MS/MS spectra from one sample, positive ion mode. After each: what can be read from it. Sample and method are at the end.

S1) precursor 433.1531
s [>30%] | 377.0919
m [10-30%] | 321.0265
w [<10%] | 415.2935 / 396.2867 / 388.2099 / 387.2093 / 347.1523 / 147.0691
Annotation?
Mass differences fit C4H8 to 377.0919. Tentative formulas, best first: C19H29O9S+ 0.13; C21H26N2O6P+ 0.13. Retention time: 4.3 min.

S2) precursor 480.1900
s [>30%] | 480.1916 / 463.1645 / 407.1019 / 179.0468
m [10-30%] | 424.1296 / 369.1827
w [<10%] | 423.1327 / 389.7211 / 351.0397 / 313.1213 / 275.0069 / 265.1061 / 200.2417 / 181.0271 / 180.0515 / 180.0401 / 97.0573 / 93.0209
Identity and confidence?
Mass differences fit NH3 to 463.1645, C4H8 to 424.1296. Tentative formulas, best first: C29H26N3O4+ 0.30; C27H27N3NaO4+ 0.10. Retention time: 4.4 min.

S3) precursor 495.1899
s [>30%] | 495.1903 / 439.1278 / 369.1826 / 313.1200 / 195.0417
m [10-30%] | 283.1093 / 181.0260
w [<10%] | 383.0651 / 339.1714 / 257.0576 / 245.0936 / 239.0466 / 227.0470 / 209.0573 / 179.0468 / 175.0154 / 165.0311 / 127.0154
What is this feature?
Mass differences fit C4H8 to 439.1278. Tentative formulas, best first: C21H37O9P2+ 0.20. Retention time: 4.4 min.

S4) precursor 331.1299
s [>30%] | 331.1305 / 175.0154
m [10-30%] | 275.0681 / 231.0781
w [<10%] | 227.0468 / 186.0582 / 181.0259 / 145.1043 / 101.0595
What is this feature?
Tentative composition C15H24O6P+. Retention time: 4.5 min.
Structure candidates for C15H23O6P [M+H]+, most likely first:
  CCCCOP(=O)(OCC1(CO)COC1)Oc1ccccc1 (in silico): 15%
  other: 85%
Peak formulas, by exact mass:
  101.0595 = C5H9O2+
  175.0154 = C6H8O4P+
  227.0468 = C10H12O4P+
  231.0781 = C10H16O4P+
  275.0681 = C11H16O6P+ (loss of C4H8)
  331.1305 = C15H24O6P+ precursor

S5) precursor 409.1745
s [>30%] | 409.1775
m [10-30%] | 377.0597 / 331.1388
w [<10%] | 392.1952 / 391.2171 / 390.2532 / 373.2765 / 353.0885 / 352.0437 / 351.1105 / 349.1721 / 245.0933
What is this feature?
Tentative composition C22H22N6NaO+. Another ion of the same compound would help confirm this. Retention time: 4.5 min.

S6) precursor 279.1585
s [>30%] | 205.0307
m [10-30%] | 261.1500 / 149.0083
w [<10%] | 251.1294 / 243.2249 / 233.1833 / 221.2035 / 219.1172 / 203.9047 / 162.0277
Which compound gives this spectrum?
The ion is C16H23O4+. A better scan would help confirm this. Much of the strong signal is not assigned to this ion. Retention time: 4.5 min.

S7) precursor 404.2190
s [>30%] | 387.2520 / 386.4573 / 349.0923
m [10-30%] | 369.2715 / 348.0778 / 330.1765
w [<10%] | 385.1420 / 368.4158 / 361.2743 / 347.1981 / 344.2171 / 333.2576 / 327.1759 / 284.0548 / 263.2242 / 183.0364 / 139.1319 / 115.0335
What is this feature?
Tentative composition C22H26N7O+. A better scan would help confirm this. Much of the strong signal is not assigned to this ion. Retention time: 4.7 min.

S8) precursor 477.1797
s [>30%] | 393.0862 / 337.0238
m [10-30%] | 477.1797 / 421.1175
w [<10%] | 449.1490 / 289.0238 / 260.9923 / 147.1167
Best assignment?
Mass differences fit C4H8 to 421.1175. Tentative formulas, best first: C21H33O10S+ 0.33. Retention time: 4.7 min.

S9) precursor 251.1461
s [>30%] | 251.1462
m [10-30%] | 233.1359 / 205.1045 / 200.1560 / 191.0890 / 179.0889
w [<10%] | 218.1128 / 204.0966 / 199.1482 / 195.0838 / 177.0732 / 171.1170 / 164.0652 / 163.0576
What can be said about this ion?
Tentative composition C15H23OS+. Retention time: 4.7 min.
Peak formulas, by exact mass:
  163.0576 = C10H11S+ (loss of C5H12O)
  177.0732 = C11H13S+ (loss of C4H10O)
  179.0889 = C11H15S+ (loss of C4H8O)
  191.0890 = C12H15S+ (loss of C3H8O)
  199.1482 = C15H19+ (loss of H4OS)
  205.1045 = C13H17S+ (loss of C2H6O)
  233.1359 = C15H21S+ (loss of H2O)
  251.1462 = C15H23OS+ precursor

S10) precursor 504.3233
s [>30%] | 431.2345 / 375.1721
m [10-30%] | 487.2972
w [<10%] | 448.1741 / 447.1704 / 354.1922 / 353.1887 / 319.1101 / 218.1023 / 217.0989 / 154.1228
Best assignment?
Tentative composition C29H47NO4P+. Retention time: 4.9 min.
Structure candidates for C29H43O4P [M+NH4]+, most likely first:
  CC(C)(C)c1cc2c(c(C(C)(C)C)c1)OP(=O)(O)Oc1c(cc(C(C)(C)C)cc1C(C)(C)C)C2: 47%
  other: 53%
Peak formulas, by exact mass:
  217.0989 = C10H18O3P+
  319.1101 = C17H20O4P+
  375.1721 = C21H28O4P+
  431.2345 = C25H36O4P+ (loss of C4H11N)
  487.2972 = C29H44O4P+ (loss of NH3)

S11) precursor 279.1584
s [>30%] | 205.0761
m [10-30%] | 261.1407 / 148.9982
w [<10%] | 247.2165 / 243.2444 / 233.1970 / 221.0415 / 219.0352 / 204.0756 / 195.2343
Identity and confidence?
The ion is C16H23O4+. A better scan would help confirm this. Much of the strong signal is not assigned to this ion. Retention time: 5.1 min.

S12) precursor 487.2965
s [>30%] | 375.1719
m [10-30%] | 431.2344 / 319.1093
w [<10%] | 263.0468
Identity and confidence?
[M+H]+ of C29H43O4P; best candidate, uncertain: CC(C)(C)c1cc2c(c(C(C)(C)C)c1)OP(=O)(O)Oc1c(cc(C(C)(C)C)cc1C(C)(C)C)C2. Class: Organic phosphoric acids and derivatives. Retention time: 5.1 min.
Structure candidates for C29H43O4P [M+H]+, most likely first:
  CC(C)(C)c1cc2c(c(C(C)(C)C)c1)OP(=O)(O)Oc1c(cc(C(C)(C)C)cc1C(C)(C)C)C2: 54%
  CC(C)(C)c1ccc2c(C(C)(C)C)c1Cc1c(C(C)(C)C)ccc(c1C(C)(C)C)OP(=O)(O)O2: 4%
  COP1(=O)Oc2c(cc(C(C)(C)C)cc2C(C)(C)C)-c2cc(C(C)(C)C)cc(C(C)(C)C)c2O1: 4%
  CC(C)(C)c1cc2c(c(C(C)(C)C)c1)Cc1c(cc(C(C)(C)C)cc1C(C)(C)C)OP(=O)(O)O2: 4%
  other: 34%
Peak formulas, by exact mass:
  319.1093 = C17H20O4P+
  375.1719 = C21H28O4P+
  431.2344 = C25H36O4P+ (loss of C4H8)

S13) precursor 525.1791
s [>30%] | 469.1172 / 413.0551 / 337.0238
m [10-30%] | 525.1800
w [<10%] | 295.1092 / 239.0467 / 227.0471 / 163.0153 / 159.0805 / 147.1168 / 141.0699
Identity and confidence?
Tentative composition C25H35O8P2+. Retention time: 5.2 min.
Structure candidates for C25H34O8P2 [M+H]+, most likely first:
  CC(C)(C)c1ccc(OP2(=O)OCC3(COP(=O)(Oc4ccccc4)OC3)CO2)c(C(C)(C)C)c1 (in silico): 13%
  other: 87%
Peak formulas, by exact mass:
  147.1168 = C11H15+
  337.0238 = C11H15O8P2+
  413.0551 = C17H19O8P2+
  469.1172 = C21H27O8P2+ (loss of C4H8)
  525.1800 = C25H35O8P2+ precursor

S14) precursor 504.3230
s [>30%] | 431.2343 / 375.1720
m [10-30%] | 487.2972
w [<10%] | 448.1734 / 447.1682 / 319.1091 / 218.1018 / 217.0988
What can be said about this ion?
Tentative composition C29H47NO4P+. Retention time: 5.4 min.
Structure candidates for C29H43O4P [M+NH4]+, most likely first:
  CC(C)(C)c1cc2c(c(C(C)(C)C)c1)OP(=O)(O)Oc1c(cc(C(C)(C)C)cc1C(C)(C)C)C2: 47%
  other: 53%
Peak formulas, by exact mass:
  319.1091 = C17H20O4P+
  375.1720 = C21H28O4P+
  431.2343 = C25H36O4P+ (loss of C4H11N)
  487.2972 = C29H44O4P+ (loss of NH3)

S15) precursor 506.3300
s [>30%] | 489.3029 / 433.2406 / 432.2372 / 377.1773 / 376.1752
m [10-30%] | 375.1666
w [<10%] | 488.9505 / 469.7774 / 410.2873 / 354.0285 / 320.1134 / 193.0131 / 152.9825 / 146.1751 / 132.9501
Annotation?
Tentative composition C29H47NO4P+. The selected precursor is its M+2 isotope peak. Retention time: 5.5 min.

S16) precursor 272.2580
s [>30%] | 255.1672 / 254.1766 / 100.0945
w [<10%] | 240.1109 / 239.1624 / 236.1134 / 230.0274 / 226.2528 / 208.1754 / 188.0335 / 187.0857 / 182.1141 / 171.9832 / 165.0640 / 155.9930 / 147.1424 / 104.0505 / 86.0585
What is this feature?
Tentative composition C16H34NO2+. Retention time: 5.5 min.

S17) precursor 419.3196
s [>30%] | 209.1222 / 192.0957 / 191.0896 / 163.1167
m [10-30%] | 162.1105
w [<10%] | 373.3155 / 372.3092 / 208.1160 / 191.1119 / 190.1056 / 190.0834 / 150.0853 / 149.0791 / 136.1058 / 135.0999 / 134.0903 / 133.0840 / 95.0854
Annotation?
Tentative formulas, best first: C23H47O4S+ 0.33. Retention time: 5.6 min.

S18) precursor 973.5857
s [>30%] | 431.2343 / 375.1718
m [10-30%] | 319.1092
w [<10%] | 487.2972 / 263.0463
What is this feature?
Tentative composition C58H87O8P2+. Retention time: 5.8 min.
Structure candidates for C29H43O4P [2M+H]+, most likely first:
  CC(C)(C)c1cc2c(c(C(C)(C)C)c1)OP(=O)(O)Oc1c(cc(C(C)(C)C)cc1C(C)(C)C)C2: 30%
  other: 70%

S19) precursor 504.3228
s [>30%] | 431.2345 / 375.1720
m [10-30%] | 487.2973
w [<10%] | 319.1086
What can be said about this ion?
[M+NH4]+ of C29H43O4P; best candidate, uncertain: CC(C)(C)c1cc2c(c(C(C)(C)C)c1)OP(=O)(O)Oc1c(cc(C(C)(C)C)cc1C(C)(C)C)C2. Retention time: 5.9 min.
Structure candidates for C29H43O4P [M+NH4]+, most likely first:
  CC(C)(C)c1cc2c(c(C(C)(C)C)c1)OP(=O)(O)Oc1c(cc(C(C)(C)C)cc1C(C)(C)C)C2: 62%
  other: 38%
Peak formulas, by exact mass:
  319.1086 = C17H20O4P+
  375.1720 = C21H28O4P+
  431.2345 = C25H36O4P+ (loss of C4H11N)
  487.2973 = C29H44O4P+ (loss of NH3)

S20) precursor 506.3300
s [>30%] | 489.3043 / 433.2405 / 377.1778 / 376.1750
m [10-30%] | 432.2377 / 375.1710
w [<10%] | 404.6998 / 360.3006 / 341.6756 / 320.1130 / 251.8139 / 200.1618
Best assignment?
Tentative composition C29H47NO4P+. The selected precursor is its M+2 isotope peak. Retention time: 6.0 min.

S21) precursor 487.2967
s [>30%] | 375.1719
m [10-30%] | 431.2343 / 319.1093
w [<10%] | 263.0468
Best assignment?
[M+H]+ of C29H43O4P; best candidate, uncertain: CC(C)(C)c1cc2c(c(C(C)(C)C)c1)OP(=O)(O)Oc1c(cc(C(C)(C)C)cc1C(C)(C)C)C2. Class: Organic phosphoric acids and derivatives. Retention time: 6.0 min.
Structure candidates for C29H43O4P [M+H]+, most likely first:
  CC(C)(C)c1cc2c(c(C(C)(C)C)c1)OP(=O)(O)Oc1c(cc(C(C)(C)C)cc1C(C)(C)C)C2: 54%
  CC(C)(C)c1ccc2c(C(C)(C)C)c1Cc1c(C(C)(C)C)ccc(c1C(C)(C)C)OP(=O)(O)O2: 4%
  COP1(=O)Oc2c(cc(C(C)(C)C)cc2C(C)(C)C)-c2cc(C(C)(C)C)cc(C(C)(C)C)c2O1: 4%
  CC(C)(C)c1cc2c(c(C(C)(C)C)c1)Cc1c(cc(C(C)(C)C)cc1C(C)(C)C)OP(=O)(O)O2: 4%
  other: 34%
Peak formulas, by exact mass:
  319.1093 = C17H20O4P+
  375.1719 = C21H28O4P+
  431.2343 = C25H36O4P+ (loss of C4H8)

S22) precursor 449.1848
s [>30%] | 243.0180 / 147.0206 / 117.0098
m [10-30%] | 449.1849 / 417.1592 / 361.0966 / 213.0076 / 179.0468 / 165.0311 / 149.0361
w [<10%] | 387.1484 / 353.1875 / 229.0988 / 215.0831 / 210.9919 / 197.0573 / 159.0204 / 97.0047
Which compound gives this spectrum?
Tentative composition C20H35O7P2+. Retention time: 6.2 min.
Peak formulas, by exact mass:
  97.0047 = CH6O3P+
  147.0206 = C5H8O3P+
  149.0361 = C5H10O3P+
  159.0204 = C6H8O3P+
  165.0311 = C5H10O4P+
  179.0468 = C6H12O4P+
  210.9919 = C5H9O5P2+
  213.0076 = C5H11O5P2+
  215.0831 = C10H16O3P+
  229.0988 = C11H18O3P+
  243.0180 = C6H13O6P2+
  353.1875 = C19H30O4P+ (loss of CH5O3P)
  361.0966 = C15H23O6P2+ (loss of C5H12O)
  387.1484 = C18H29O5P2+ (loss of C2H6O2)
  417.1592 = C19H31O6P2+ (loss of CH4O)
  449.1849 = C20H35O7P2+ precursor

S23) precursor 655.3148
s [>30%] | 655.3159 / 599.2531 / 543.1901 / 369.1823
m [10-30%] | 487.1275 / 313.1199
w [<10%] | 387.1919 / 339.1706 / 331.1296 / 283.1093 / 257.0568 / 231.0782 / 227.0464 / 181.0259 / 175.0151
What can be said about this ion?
Mass differences fit C4H8 to 599.2531. Tentative formulas, best first: C40H44N2NaO5+ 0.41. Retention time: 6.2 min.

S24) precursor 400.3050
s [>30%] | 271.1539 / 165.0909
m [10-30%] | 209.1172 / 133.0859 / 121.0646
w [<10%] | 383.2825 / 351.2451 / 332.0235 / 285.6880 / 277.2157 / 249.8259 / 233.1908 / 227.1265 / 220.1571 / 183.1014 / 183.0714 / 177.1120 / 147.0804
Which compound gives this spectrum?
[M+NH4]+ of C22H38O5; best candidate, uncertain: Triton X-45(n=4), CC(C)(C)CC(C)(C)c1ccc(OCCOCCOCCOCCO)cc1. Retention time: 6.2 min.
Structure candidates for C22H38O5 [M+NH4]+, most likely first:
  Triton X-45(n=4), CC(C)(C)CC(C)(C)c1ccc(OCCOCCOCCOCCO)cc1: 62%
  CCCCCC(C)(C)c1ccc(OCCOCCOCCOCCO)cc1: 4%
  other: 34%
Peak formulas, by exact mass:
  121.0646 = C8H9O+
  147.0804 = C10H11O+
  165.0909 = C10H13O2+
  183.1014 = C10H15O3+
  209.1172 = C12H17O3+
  271.1539 = C14H23O5+

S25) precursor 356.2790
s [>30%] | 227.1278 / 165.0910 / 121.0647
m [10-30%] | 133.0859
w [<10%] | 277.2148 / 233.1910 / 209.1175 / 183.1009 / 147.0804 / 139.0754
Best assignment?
[M+NH4]+ of C20H34O4; a weak lead is CC(C)(C)CC(C)(C)c1ccc(OCCOCCOCCO)cc1 or something close to it. Class: Benzene and substituted derivatives. Retention time: 6.3 min.
Structure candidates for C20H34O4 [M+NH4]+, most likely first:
  CC(C)(C)CC(C)(C)c1ccc(OCCOCCOCCO)cc1: 44%
  CCCCCC(C)(C)c1ccc(OCCOCCOCCO)cc1: 6%
  other: 50%
Peak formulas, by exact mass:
  121.0647 = C8H9O+
  139.0754 = C8H11O2+
  165.0910 = C10H13O2+
  227.1278 = C12H19O4+

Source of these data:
Species: Homo sapiens
Instrument: LTQ Velos ETD
Clinical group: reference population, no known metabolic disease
Material: cerebrospinal fluid
Method: LC-MS/MS lipidomics, positive mode
Data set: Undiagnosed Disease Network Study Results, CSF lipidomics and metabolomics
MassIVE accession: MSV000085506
